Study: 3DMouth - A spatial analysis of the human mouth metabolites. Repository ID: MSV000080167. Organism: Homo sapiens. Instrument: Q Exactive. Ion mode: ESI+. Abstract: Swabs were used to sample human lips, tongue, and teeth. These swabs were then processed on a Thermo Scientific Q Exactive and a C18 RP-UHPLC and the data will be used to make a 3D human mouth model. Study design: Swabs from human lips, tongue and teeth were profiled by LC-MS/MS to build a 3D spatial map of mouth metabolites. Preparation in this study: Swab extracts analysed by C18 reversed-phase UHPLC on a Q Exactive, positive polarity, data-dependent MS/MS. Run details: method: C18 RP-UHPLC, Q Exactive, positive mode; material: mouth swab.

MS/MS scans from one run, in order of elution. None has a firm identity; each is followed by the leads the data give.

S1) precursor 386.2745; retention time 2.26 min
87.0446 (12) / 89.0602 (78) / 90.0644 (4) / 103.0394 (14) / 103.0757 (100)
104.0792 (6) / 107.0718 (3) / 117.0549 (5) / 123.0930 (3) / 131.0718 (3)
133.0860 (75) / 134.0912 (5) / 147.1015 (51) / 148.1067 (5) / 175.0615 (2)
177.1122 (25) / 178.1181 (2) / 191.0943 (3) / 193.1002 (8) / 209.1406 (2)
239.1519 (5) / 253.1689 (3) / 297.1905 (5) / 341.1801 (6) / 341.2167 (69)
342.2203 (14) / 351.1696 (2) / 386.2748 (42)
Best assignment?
Tentative composition C17H40NO8+.
Peaks:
87.0446 C4H7O2+
89.0602 C4H9O2+
103.0394 C4H7O3+
103.0757 C5H11O2+
117.0549 C5H9O3+
147.1015 C7H15O3+
177.1122 C8H17O4+
239.1519 C10H23O6+ loss of C7H17NO2
297.1905 C13H29O7+ loss of C4H11NO
341.2167 C15H33O8+ loss of C2H7N
386.2748 C17H40NO8+ (precursor)

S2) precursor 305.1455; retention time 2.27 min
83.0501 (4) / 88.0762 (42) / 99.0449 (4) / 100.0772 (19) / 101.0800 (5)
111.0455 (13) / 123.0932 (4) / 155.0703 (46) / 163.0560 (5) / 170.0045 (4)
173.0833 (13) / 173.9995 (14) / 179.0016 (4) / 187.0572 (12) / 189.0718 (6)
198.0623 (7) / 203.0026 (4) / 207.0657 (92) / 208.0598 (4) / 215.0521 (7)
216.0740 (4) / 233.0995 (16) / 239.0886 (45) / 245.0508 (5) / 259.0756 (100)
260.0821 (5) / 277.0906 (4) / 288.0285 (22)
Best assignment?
Ion C14H22N2NaO4+, likely [M+Na]+ of C14H22N2O4; structure open. Likely class: Benzene and substituted derivatives. This ion alone may not settle the call.
Peaks:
83.0501 C5H7O+
88.0762 C4H10NO+
100.0772 C5H10NO+
111.0455 C6H7O2+ loss of C8H15N2NaO2
123.0932 C7H11N2+ loss of C7H11NaO4
163.0560 C13H7+ loss of CH15N2NaO4

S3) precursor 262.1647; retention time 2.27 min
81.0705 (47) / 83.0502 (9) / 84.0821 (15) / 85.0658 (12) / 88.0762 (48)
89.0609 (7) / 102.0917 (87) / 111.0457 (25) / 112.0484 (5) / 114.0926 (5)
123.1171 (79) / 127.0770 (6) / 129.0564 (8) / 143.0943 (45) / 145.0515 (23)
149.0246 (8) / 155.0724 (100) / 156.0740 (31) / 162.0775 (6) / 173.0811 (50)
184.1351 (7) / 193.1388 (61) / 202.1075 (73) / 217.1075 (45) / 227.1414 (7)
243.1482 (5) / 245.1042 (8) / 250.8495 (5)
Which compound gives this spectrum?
Ion C12H24NO5+, likely [M+H]+ of C12H23NO5; structure open. This scan alone may not settle the call.
Peaks:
81.0705 C6H9+ loss of C6H15NO5
83.0502 C5H7O+ loss of C7H17NO4
84.0821 C5H10N+ loss of C7H14O5
85.0658 C5H9O+ loss of C7H15NO4
88.0762 C4H10NO+ loss of C8H14O4
89.0609 C4H9O2+ loss of C8H15NO3
102.0917 C5H12NO+ loss of C7H12O4
111.0457 C6H7O2+ loss of C6H17NO3
114.0926 C6H12NO+ loss of C6H12O4
123.1171 C9H15+ loss of C3H9NO5
127.0770 C7H11O2+ loss of C5H13NO3
129.0564 C6H9O3+ loss of C6H15NO2
145.0515 C6H9O4+ loss of C6H15NO
162.0775 C6H12NO4+ loss of C6H12O
184.1351 C10H18NO2+ loss of C2H6O3
202.1075 C9H16NO4+ loss of C3H8O
217.1075 C10H17O5+ loss of C2H7N

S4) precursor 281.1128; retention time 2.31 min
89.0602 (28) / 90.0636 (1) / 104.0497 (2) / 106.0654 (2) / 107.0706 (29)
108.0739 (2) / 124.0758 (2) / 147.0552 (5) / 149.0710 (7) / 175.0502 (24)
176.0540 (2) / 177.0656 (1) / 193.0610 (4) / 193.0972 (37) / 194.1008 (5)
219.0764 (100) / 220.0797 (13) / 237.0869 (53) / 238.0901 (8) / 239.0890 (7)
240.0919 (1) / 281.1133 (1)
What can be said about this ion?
Tentative composition C13H17N2O5+. This ion alone may not settle the call.
Peaks:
89.0602 C4H9O2+ loss of C9H8N2O3
107.0706 C4H11O3+ loss of C9H6N2O2
147.0552 C8H7N2O+ loss of C5H10O4
149.0710 C8H9N2O+ loss of C5H8O4
175.0502 C9H7N2O2+ loss of C4H10O3
193.0972 C10H13N2O2+ loss of C3H4O3
219.0764 C11H11N2O3+ loss of C2H6O2
237.0869 C11H13N2O4+ loss of C2H4O
281.1133 C13H17N2O5+ (precursor)

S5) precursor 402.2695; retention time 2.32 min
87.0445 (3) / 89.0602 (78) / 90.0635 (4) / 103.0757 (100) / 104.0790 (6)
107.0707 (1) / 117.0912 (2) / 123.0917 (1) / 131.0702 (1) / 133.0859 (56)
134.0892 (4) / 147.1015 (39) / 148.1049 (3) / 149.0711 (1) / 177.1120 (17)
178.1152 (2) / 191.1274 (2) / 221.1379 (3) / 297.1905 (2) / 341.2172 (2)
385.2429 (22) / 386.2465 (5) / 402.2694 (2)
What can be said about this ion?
[M+NH4]+ of C17H36O9, probably COCCOCCOCCOCCOCCOCCOCCOCCO. Likely class: Organooxygen compounds.
Possible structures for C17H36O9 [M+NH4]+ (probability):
0.77 COCCOCCOCCOCCOCCOCCOCCOCCO
0.23 none of these
Peaks:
89.0602 C4H9O2+
103.0757 C5H11O2+ from *CCOCCOC
147.1015 C7H15O3+ from *CCOCCOCCOC
177.1120 C8H17O4+
385.2429 C17H37O9+ loss of NH3
402.2694 C17H40NO9+ (precursor)

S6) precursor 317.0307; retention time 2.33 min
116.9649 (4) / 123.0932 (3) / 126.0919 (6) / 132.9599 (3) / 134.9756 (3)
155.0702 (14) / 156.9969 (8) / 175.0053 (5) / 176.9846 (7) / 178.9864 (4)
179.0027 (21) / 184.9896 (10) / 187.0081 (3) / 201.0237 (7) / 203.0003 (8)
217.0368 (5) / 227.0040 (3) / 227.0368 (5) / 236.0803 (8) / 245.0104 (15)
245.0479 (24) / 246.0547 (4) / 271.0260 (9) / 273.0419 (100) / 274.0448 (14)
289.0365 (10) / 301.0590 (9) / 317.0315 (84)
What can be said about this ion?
Mass differences fit CO to 289.0365, CO2 to 273.0419. Candidate ion formulas, none certain: C12H13O8S+ 0.33.

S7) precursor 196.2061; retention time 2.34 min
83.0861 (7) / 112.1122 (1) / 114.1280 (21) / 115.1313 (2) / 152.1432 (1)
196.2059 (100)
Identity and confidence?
[M+H]+ of C13H25N, probably N,N-Dicyclohexylmethylamine, CN(C1CCCCC1)C1CCCCC1. Likely class: Organonitrogen compounds.
Possible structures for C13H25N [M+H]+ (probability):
0.88 N,N-Dicyclohexylmethylamine, CN(C1CCCCC1)C1CCCCC1
0.05 N-hept-6-enylcyclohexanamine, C=CCCCCCNC1CCCCC1
0.07 none of these
Peaks:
83.0861 C6H11+ from *C1CCCCC1
114.1280 C7H16N+ from *N(C)C1CCCCC1
152.1432 C10H18N+ loss of C3H8
196.2059 C13H26N+ (precursor)

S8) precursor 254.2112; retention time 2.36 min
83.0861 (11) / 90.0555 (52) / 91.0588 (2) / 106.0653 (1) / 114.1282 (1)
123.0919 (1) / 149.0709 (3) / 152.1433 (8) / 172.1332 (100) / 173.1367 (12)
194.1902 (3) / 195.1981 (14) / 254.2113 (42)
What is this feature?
Tentative composition C15H28NO2+.
Peaks:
83.0861 C6H11+ loss of C9H17NO2
90.0555 C3H8NO2+ loss of C12H20
152.1433 C10H18N+ loss of C5H10O2
172.1332 C9H18NO2+ loss of C6H10
254.2113 C15H28NO2+ (precursor)

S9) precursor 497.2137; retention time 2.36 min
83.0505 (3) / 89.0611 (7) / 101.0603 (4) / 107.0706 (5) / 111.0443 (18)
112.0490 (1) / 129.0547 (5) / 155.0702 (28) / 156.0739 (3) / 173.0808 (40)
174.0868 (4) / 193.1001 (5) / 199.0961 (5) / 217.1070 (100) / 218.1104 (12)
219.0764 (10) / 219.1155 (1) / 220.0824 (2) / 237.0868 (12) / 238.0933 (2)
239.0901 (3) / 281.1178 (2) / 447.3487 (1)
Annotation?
Probably not a sample metabolite as such: magnesium adduct ion, MgC17H37N4O9S+. This scan alone may not settle the call.

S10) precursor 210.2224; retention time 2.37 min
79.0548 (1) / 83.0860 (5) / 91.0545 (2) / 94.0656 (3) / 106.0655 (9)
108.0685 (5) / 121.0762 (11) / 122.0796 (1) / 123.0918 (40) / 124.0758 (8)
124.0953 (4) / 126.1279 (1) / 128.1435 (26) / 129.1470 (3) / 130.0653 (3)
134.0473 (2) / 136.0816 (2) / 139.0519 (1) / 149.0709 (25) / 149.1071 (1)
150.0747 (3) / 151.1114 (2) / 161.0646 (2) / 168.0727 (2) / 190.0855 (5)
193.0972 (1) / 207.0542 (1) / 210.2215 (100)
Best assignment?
Composition C14H28N+; not identified further.

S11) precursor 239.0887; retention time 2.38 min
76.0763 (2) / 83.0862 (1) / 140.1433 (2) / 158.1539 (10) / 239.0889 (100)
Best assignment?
Composition C10H16NaO5+; not identified further. This ion alone may not settle the call.

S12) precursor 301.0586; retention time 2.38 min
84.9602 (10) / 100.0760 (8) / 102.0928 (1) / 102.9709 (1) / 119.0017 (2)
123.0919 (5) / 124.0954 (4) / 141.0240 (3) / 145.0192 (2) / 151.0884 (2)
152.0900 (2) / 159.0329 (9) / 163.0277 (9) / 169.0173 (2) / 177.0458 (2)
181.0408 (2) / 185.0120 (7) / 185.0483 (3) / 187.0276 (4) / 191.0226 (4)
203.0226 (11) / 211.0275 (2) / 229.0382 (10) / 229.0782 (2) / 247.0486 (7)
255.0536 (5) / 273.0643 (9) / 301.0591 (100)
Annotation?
Likely metal adduct ion.

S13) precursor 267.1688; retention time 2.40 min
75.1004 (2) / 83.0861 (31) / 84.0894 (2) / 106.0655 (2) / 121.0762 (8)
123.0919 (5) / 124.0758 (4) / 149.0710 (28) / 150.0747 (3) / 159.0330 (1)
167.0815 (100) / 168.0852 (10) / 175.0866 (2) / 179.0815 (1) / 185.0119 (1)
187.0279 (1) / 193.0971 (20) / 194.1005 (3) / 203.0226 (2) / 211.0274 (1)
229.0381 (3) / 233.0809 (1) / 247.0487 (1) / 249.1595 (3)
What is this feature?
Tentative composition C14H23N2O3+.
Peaks:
83.0861 C6H11+ loss of C8H12N2O3
121.0762 C7H9N2+ loss of C7H14O3
123.0919 C7H11N2+ loss of C7H12O3
149.0710 C8H9N2O+ loss of C6H14O2
167.0815 C8H11N2O2+ loss of C6H12O
193.0971 C10H13N2O2+ loss of C4H10O

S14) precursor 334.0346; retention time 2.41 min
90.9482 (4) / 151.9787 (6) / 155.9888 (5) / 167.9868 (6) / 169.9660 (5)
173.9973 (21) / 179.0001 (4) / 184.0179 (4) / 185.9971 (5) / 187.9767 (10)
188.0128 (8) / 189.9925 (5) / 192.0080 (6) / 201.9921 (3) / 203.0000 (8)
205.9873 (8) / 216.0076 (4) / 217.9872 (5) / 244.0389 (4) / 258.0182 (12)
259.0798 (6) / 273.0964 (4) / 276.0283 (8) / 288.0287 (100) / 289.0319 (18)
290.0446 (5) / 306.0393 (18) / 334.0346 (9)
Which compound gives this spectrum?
Probably not a sample metabolite as such: iron adduct ion, FeC11H18O8+.

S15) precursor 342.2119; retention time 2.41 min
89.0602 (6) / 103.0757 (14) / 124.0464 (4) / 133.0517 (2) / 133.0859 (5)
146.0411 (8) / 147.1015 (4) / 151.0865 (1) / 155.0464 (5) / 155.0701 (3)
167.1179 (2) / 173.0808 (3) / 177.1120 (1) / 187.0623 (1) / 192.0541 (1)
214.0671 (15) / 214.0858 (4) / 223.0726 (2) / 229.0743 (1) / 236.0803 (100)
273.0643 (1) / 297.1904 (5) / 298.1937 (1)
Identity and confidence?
Tentative composition C14H32NO8+. This scan alone may not settle the call. Some main peaks are unassigned, so the spectrum may be mixed.

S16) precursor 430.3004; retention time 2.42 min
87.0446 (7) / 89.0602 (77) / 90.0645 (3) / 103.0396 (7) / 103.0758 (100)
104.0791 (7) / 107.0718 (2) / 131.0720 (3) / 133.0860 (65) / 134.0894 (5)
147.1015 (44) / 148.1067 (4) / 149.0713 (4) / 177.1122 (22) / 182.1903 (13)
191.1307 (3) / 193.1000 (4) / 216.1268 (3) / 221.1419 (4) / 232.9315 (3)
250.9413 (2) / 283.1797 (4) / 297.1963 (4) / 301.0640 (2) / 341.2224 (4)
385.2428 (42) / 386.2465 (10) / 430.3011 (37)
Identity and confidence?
Mass differences fit C2H7N to 385.2428. Small ions: 89.0602 C4H9O2+, 87.0446 C4H7O2+.

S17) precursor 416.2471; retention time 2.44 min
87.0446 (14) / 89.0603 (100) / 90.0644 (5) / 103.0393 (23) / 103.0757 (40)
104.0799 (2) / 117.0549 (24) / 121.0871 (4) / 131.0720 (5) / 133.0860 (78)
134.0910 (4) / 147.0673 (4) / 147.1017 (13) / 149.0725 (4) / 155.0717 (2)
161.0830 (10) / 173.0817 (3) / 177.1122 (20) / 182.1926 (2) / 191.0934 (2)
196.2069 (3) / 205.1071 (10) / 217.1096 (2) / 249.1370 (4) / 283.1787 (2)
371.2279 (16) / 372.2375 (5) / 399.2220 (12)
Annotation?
Tentatively COC(=O)COCCOCCOCCOCCOCCOCCOCCO or a related isomer (C17H34O10, [M+NH4]+).
Peaks:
87.0446 C4H7O2+
89.0603 C4H9O2+
103.0393 C4H7O3+
103.0757 C5H11O2+
117.0549 C5H9O3+
131.0720 C6H11O3+
147.0673 C6H11O4+
147.1017 C7H15O3+
161.0830 C7H13O4+
177.1122 C8H17O4+
205.1071 C9H17O5+
371.2279 C16H35O9+ loss of CH3NO
399.2220 C17H35O10+ loss of NH3

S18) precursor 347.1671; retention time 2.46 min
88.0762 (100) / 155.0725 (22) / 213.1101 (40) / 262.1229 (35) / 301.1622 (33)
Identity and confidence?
Tentative composition C14H28NaO8+. This ion alone may not settle the call.

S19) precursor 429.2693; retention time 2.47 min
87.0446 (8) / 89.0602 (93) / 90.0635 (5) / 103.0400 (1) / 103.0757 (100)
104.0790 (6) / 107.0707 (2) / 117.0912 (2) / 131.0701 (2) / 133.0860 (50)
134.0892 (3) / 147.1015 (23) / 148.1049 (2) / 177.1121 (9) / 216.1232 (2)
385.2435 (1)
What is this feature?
[M+H]+ of C19H40O10, probably nonaethylene glycol monomethyl ether, COCCOCCOCCOCCOCCOCCOCCOCCOCCO. Likely class: Organooxygen compounds.
Possible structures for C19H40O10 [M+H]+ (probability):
0.76 nonaethylene glycol monomethyl ether, COCCOCCOCCOCCOCCOCCOCCOCCOCCO
0.24 none of these
Peaks:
87.0446 C4H7O2+
89.0602 C4H9O2+
103.0757 C5H11O2+ from *CCOCCOC
147.1015 C7H15O3+ from *CCOCCOCCOC
177.1121 C8H17O4+
